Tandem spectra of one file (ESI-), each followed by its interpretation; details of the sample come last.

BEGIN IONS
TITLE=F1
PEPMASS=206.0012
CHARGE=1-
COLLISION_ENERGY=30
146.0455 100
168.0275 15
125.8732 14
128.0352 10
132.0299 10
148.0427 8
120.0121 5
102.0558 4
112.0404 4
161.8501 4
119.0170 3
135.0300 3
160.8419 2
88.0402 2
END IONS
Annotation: No confident match or formula. Elutes at 0.8 min.

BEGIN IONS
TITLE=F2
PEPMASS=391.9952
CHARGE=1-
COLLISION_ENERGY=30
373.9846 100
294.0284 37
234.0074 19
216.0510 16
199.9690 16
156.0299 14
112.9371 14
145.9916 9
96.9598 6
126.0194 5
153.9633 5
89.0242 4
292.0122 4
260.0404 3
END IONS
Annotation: Ion formula probably C9H14NO12S2-. (p = 0.56). Elutes at 0.9 min.
Annotated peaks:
  m/z 89.0242 C3H5O3-
  m/z 96.9598 HO4S-
  m/z 112.9371 HO3S2-
  m/z 126.0194 C5H4NO3-
  m/z 145.9916 C4H4NO3S-
  m/z 156.0299 C6H6NO4-
  m/z 216.0510 C8H10NO6-
  m/z 234.0074 C7H8NO6S-
  m/z 292.0122 C9H10NO8S- (loss of H4O4S)
  m/z 294.0284 C9H12NO8S- (loss of H2O4S)
  m/z 373.9846 C9H12NO11S2- (loss of H2O)

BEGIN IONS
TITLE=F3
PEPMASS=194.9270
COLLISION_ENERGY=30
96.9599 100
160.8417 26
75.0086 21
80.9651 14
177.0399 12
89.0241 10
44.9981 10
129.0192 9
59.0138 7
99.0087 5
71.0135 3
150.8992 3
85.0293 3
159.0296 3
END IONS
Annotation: Likely inorganic or metal-containing ion. A better scan would help confirm this. (p = 0.78) The spectrum may be mixed. Elutes at 0.9 min.

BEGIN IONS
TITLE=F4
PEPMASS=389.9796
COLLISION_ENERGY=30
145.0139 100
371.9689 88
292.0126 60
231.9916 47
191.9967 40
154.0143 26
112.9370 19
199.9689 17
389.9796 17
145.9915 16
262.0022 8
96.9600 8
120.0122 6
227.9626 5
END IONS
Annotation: Ion formula probably C9H12NO12S2-. (p = 0.75). Elutes at 0.8 min.
Annotated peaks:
  m/z 96.9600 HO4S-
  m/z 112.9370 HO3S2-
  m/z 120.0122 C3H6NO2S-
  m/z 145.9915 C4H4NO3S-
  m/z 154.0143 C6H4NO4-
  m/z 191.9967 C5H6NO5S-
  m/z 227.9626 C3H2NO11-
  m/z 231.9916 C7H6NO6S-
  m/z 262.0022 C8H8NO7S-
  m/z 292.0126 C9H10NO8S- (loss of H2O4S)
  m/z 371.9689 C9H10NO11S2- (loss of H2O)
  m/z 389.9796 C9H12NO12S2- precursor

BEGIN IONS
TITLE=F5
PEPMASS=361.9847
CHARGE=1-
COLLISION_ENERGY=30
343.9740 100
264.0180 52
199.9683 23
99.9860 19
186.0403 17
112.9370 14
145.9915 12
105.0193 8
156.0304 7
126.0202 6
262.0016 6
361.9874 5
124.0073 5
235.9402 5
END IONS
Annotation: Formula candidates: C11H9ClN3O7S- 0.50. Neutral losses: H2O to 343.9740. Elutes at 0.8 min.

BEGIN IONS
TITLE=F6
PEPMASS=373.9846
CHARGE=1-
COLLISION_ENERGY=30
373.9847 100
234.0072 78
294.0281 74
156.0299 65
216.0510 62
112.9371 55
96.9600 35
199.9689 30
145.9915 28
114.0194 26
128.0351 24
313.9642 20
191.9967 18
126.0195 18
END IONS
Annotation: Formula candidates: C9H12NO11S2- 0.25. Neutral losses: C2H4O2 to 313.9642, SO3 to 294.0281. Elutes at 0.9 min.

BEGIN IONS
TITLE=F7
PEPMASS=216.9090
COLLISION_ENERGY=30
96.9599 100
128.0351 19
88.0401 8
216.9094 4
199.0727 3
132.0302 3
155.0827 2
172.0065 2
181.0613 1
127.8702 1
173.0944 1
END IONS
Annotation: Likely inorganic or metal-containing ion. (p = 0.80). Elutes at 0.9 min.

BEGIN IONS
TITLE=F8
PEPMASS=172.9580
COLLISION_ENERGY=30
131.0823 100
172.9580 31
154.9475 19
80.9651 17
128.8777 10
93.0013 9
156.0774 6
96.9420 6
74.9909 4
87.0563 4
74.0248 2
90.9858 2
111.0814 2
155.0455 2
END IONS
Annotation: Composition C2H5O5S2-; not identified further. This ion alone may not settle the call. Some main peaks are unassigned, so the spectrum may be mixed. The spectrum may be mixed. Elutes at 0.8 min.

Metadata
Sample origin: Mus musculus
Instrument: Thermo Orbitrap Exploris 120
Extract: 80% methanol-water
Dose: 0 mg/kg
Material: ileal contents
Time: 8 weeks
Treatment: saline control (gavage)
Strain: C57BL/6J
Title: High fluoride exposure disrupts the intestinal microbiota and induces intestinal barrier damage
